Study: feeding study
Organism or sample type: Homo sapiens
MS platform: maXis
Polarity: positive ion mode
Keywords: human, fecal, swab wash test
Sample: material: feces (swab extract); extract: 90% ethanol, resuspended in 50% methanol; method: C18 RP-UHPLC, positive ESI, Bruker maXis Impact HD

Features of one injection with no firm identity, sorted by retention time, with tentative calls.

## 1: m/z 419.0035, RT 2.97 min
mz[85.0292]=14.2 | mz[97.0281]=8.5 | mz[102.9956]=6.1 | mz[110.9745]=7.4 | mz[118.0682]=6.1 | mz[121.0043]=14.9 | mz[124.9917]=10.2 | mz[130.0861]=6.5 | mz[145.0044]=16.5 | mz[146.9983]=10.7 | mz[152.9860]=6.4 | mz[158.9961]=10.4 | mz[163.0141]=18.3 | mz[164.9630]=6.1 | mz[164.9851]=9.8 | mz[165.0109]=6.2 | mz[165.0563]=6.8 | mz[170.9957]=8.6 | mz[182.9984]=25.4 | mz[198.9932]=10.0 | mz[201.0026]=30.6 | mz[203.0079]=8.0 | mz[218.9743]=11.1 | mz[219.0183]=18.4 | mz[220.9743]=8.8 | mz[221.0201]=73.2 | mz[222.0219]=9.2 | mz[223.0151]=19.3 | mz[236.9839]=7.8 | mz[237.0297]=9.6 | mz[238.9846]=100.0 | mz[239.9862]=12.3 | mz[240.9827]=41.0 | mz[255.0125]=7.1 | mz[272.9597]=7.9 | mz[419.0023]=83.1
[M+Na]+ of C12H19Cl3O8; probably Sucralose, OCC1OC(OC2(CCl)OC(CCl)C(O)C2O)C(O)C(O)C1Cl or a near isomer. Likely class: Organooxygen compounds.
Possible structures for C12H19Cl3O8 [M+Na]+ (probability): Sucralose, OCC1OC(OC2(CCl)OC(CCl)C(O)C2O)C(O)C(O)C1Cl 0.31 | OC1C(CCl)OC(OC2(CCl)OC(CCl)C(O)C2O)C(O)C1O 0.18 | OCC1OC(CCl)(OC2OC(CCl)C(Cl)C(O)C2O)C(O)C1O 0.12 | OCC1(OC2OC(CCl)C(Cl)C(O)C2O)OC(CCl)C(O)C1O 0.11 | CC1(OC2OC(CO)C(Cl)C(O)C2O)OC(C(Cl)Cl)C(O)C1O 0.08 | something else 0.20

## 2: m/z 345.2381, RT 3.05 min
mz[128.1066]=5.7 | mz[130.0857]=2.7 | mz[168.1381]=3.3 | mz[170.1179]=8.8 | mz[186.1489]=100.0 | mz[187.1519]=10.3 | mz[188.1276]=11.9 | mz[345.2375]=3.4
Ion C17H33N2O5+, likely [M+H]+ of C17H32N2O5; structure open. Likely class: Carboxylic acids and derivatives.

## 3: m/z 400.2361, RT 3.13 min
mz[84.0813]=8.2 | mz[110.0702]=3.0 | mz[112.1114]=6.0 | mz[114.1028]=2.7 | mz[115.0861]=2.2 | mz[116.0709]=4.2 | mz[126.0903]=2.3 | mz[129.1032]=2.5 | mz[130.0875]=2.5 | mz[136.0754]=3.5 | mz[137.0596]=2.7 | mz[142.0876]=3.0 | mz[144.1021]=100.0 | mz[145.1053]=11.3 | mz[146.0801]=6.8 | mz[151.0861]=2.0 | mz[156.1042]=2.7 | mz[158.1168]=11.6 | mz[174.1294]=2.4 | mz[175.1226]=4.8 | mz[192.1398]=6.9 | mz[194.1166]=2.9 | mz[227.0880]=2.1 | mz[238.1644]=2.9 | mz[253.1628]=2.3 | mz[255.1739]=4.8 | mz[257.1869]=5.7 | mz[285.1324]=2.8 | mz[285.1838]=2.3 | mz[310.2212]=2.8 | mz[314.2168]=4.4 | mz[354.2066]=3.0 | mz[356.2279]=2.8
Small ions: 146.0801 C6H12NO3+, 112.1114 C7H14N+, 84.0813 C5H10N+. Formula: undetermined. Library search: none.

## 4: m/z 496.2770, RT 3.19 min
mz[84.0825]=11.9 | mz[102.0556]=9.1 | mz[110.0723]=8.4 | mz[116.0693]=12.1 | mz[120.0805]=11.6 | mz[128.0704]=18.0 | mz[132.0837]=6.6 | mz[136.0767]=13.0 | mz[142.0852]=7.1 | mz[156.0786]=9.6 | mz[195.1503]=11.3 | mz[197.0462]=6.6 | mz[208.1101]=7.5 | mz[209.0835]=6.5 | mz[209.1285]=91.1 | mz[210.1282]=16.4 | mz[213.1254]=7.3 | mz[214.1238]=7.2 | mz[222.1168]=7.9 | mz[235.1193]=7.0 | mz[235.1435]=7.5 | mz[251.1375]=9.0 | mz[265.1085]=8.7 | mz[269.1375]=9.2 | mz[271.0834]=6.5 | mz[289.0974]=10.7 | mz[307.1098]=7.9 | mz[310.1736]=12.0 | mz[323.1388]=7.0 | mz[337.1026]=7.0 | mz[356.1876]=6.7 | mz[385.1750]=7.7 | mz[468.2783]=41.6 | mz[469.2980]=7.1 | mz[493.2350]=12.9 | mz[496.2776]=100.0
Small ions: 116.0693 C5H10NO2+, 102.0556 C4H8NO2+, 84.0825 C5H10N+. Formula: undetermined. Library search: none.

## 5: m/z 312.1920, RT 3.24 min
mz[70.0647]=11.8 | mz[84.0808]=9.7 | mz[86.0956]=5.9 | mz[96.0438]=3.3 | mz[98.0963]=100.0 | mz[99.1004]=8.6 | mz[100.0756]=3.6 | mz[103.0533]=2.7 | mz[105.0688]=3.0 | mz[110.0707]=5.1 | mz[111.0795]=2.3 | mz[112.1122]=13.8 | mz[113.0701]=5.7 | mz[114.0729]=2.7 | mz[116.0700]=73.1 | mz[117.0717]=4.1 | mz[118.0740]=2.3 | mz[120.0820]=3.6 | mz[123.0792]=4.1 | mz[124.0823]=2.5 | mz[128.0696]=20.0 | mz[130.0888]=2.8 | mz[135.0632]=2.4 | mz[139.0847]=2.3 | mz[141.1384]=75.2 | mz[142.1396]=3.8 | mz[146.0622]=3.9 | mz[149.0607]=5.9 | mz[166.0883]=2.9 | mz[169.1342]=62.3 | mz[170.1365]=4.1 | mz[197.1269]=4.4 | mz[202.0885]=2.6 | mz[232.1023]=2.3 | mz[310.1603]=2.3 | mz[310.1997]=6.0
Small ions: 141.1384 C8H17N2+, 116.0700 C5H10NO2+, 112.1122 C7H14N+, 98.0963 C6H12N+, 70.0647 C4H8N+. Formula candidates: C15H26N3O4+ 0.83. If right, neutral C15H25N3O4, [M+H]+. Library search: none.

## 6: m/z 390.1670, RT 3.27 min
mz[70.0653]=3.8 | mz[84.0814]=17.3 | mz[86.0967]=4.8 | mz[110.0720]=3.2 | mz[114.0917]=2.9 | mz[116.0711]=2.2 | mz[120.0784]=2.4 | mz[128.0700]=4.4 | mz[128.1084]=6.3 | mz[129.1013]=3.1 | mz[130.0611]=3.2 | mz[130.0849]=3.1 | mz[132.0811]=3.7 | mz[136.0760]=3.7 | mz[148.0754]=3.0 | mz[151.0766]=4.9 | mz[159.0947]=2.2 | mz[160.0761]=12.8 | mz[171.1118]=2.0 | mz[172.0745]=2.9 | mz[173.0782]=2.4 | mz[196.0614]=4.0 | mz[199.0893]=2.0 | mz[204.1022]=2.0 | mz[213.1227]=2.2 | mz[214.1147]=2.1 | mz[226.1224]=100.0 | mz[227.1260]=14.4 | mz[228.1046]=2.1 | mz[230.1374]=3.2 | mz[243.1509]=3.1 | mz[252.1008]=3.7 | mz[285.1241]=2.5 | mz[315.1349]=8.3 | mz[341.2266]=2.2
Small ions: 128.1084 C7H14NO+, 84.0814 C5H10N+. Commonly read as 84.0814 (lysine or pipecolate immonium), though other structures fit. Formula candidates: C19H24N3O6+ 0.39. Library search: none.

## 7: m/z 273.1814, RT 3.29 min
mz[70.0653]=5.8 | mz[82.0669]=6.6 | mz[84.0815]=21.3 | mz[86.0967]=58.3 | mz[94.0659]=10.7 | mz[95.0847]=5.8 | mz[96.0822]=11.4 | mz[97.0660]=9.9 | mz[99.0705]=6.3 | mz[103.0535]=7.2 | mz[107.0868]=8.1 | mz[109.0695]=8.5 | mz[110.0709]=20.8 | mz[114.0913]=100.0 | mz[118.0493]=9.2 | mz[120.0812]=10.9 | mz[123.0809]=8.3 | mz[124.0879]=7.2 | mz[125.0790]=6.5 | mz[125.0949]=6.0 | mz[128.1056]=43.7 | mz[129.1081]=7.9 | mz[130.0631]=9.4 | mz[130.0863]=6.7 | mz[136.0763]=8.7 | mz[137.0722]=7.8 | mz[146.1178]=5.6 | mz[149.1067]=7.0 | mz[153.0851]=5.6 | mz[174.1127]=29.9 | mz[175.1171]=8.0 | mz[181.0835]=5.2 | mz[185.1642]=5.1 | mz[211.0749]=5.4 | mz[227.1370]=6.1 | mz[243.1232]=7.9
Tentative composition C13H25N2O4+.

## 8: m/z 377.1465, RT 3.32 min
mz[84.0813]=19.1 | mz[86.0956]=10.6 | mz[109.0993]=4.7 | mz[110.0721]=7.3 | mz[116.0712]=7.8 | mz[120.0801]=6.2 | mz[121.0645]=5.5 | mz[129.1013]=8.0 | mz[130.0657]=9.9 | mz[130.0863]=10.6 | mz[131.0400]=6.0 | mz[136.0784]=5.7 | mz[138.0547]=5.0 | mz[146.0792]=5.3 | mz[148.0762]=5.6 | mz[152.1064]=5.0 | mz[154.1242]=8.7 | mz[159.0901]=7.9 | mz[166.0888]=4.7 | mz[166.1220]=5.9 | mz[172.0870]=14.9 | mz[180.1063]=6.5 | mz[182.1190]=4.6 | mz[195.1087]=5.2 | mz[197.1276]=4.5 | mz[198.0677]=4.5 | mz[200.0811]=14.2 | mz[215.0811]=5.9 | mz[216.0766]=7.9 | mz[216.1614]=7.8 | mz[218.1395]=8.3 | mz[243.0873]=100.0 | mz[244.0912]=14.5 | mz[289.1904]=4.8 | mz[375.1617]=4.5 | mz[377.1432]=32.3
Likely Riboflavin, Cc1cc2nc3c(=O)[nH]c(=O)nc-3n(CC(O)C(O)C(O)CO)c2cc1C (C17H20N4O6, [M+H]+). Likely class: Pteridines and derivatives.
Possible structures for C17H20N4O6 [M+H]+ (probability): Riboflavin, Cc1cc2nc3c(=O)[nH]c(=O)nc-3n(CC(O)C(O)C(O)CO)c2cc1C 0.76 | Cc1cc2nc(-c3nnco3)c(=O)n(CC(O)C(O)C(O)CO)c2cc1C 0.08 | Cc1cc2nc3[nH]c(=O)n(CC(O)C(O)C(O)CO)c(=O)c3nc2cc1C 0.05 | Cc1cccc2c1nc1c(=O)n(C)c(=O)nc-1n2CC(O)C(O)C(O)CO 0.03 | something else 0.08

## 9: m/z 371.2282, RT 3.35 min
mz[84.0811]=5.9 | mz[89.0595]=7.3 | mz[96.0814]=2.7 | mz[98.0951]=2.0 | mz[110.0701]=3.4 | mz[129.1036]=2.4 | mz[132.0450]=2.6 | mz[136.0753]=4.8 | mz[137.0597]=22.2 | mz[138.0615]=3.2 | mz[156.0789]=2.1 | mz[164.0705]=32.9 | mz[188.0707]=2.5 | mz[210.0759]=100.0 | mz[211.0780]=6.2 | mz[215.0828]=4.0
Composition C16H35O9+; not identified further. A better scan would help confirm this. Some main peaks are unassigned, so the spectrum may be mixed.

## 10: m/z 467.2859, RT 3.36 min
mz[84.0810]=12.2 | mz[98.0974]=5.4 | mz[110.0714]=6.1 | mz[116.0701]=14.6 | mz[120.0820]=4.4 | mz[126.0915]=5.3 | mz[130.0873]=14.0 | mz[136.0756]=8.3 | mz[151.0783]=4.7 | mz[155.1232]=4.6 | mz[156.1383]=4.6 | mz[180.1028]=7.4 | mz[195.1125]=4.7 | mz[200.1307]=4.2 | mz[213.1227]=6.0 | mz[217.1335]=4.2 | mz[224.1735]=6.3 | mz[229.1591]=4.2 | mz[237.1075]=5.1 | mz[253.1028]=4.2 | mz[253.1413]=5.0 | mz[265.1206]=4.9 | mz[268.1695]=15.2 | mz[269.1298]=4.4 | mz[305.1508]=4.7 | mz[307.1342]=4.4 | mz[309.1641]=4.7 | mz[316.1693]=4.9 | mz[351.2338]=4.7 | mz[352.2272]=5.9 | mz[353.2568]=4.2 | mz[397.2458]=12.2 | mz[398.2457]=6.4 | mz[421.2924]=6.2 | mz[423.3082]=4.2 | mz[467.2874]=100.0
Tentative composition C21H40N4NaO6+. Another ion of the same compound would help confirm this.

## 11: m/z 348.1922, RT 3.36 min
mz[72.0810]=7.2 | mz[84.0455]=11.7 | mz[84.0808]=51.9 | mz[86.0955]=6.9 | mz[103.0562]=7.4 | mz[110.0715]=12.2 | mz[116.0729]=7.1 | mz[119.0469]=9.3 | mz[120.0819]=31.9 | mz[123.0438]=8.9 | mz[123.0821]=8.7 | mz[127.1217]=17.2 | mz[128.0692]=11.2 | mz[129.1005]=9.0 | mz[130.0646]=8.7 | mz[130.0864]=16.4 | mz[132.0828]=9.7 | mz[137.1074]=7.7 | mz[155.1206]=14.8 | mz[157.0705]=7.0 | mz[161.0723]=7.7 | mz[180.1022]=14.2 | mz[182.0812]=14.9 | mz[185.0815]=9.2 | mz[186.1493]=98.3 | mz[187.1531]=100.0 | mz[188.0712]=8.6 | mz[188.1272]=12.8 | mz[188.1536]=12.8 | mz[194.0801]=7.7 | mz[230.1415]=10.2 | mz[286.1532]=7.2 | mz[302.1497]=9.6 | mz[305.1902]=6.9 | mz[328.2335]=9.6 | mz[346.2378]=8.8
Tentative composition C18H26N3O4+. Another ion of the same compound would help confirm this.

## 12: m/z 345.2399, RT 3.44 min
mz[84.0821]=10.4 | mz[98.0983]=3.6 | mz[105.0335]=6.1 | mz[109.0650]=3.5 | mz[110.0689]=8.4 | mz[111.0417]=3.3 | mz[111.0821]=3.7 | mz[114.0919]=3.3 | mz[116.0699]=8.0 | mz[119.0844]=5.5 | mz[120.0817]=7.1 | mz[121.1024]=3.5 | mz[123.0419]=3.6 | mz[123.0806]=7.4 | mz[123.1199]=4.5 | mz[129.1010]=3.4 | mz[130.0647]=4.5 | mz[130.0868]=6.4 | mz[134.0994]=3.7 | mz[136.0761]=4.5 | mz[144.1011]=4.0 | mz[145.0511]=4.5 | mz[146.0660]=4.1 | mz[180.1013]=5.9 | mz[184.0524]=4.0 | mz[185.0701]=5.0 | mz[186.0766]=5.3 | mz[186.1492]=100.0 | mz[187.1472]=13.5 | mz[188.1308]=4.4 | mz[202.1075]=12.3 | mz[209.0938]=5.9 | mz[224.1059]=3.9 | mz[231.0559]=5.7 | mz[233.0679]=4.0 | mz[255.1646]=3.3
Tentative composition C17H33N2O5+. A better scan would help confirm this.

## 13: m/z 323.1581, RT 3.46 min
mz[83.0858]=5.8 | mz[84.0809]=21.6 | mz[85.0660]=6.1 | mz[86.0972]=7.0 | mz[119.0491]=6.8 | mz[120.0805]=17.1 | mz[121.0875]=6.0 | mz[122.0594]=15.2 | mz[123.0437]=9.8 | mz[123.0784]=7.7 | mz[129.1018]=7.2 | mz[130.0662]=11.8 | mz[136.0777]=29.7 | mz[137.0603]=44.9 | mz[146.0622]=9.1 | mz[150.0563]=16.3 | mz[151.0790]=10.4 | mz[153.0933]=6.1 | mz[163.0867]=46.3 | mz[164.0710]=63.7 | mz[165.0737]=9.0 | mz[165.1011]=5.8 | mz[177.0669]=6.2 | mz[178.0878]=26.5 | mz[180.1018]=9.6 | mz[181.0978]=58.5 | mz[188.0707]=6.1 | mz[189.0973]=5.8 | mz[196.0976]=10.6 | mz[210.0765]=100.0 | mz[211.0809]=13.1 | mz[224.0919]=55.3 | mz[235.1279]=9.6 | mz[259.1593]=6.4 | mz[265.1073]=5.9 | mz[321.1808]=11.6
Mass differences fit C8H13NO5 to 120.0805. Composition C16H23N2O5+; not identified further. A better scan would help confirm this.

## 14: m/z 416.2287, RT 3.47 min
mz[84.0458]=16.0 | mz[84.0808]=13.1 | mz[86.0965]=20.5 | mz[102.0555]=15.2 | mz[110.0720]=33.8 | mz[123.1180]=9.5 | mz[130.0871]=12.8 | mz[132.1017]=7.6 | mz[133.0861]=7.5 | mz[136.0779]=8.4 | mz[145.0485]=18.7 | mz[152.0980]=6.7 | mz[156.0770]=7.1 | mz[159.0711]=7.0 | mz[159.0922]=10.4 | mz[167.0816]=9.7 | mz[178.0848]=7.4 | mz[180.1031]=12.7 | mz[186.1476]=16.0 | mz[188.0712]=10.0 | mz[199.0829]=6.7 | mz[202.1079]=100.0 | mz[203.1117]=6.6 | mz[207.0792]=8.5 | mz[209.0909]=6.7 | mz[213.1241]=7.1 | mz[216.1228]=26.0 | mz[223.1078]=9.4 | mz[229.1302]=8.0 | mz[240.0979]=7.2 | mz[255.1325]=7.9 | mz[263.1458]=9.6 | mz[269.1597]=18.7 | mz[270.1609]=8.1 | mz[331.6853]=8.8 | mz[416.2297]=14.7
Ion C20H34NO8+, likely [M+H]+ of C20H33NO8; structure open. A better scan would help confirm this.

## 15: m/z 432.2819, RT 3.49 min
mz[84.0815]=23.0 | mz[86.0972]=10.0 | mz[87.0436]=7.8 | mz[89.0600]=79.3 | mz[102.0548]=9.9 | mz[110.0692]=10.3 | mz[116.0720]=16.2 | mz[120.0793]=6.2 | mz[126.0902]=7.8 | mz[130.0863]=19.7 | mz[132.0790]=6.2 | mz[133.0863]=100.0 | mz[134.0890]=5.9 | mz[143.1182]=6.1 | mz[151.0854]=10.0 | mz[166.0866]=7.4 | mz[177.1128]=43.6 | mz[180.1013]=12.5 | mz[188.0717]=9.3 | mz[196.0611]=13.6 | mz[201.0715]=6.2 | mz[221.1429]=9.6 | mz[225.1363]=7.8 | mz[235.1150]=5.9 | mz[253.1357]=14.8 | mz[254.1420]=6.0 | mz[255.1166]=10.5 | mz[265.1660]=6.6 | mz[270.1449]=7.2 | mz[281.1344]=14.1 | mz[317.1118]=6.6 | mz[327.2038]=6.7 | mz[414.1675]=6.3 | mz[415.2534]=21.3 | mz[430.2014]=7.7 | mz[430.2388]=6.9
Mass differences fit NH3 to 415.2534. Tentative composition C18H42NO10+. Another ion of the same compound would help confirm this.

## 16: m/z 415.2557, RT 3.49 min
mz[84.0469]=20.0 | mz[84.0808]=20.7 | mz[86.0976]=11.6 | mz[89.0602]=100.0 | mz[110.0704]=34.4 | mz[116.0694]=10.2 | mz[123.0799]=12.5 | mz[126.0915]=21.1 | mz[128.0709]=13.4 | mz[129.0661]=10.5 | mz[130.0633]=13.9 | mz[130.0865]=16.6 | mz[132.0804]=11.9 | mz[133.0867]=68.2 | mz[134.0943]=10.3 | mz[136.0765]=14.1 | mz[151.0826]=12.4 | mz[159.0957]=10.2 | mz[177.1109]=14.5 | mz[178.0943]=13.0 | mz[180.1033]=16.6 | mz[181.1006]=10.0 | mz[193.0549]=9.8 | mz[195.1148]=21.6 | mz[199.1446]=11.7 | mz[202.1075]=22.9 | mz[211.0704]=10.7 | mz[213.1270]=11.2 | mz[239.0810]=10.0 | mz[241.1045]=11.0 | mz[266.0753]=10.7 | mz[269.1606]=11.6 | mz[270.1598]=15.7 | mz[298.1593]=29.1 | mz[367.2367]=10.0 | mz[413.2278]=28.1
Small ions: 116.0694 C5H10NO2+, 89.0602 C4H9O2+, 86.0976 C5H12N+, 84.0808 C5H10N+. Commonly read as 89.0602 (polyethylene glycol unit), 84.0808 (lysine or pipecolate immonium), though other structures fit. Formula: undetermined. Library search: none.
